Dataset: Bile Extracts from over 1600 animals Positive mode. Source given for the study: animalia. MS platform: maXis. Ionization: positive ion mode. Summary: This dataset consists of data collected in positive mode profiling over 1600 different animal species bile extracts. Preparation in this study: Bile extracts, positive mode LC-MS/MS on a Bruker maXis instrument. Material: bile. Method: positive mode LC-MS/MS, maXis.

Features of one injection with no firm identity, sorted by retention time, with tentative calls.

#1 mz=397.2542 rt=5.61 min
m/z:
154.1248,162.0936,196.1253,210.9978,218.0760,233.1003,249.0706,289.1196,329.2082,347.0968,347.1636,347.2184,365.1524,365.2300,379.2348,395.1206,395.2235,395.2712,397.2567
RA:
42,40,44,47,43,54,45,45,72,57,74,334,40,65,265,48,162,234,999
Ion formula probably C20H38NaO6+. A better scan would help confirm this.

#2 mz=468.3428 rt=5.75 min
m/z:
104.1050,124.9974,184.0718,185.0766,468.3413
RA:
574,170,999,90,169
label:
-,-,C5H15NO4P+,-,C23H51NO6P+ precursor
C23H51NO6P+; most likely C23H50NO6P as [M+H]+. No structure assigned. A better scan would help confirm this.
Ranked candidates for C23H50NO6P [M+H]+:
- PC(O-14:0/O-1:0), CCCCCCCCCCCCCCOCC(COP(=O)([O-])OCC[N+](C)(C)C)OC (0.08)
- none of these (0.92)

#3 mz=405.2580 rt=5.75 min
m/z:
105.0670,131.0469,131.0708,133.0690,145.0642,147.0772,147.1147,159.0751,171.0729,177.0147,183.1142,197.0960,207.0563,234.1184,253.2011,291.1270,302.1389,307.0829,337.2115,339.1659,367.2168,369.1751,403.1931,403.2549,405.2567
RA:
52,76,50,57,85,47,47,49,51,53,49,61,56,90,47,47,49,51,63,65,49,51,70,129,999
Ion formula probably C22H38NaO5+. Another ion of the same compound would help confirm this.
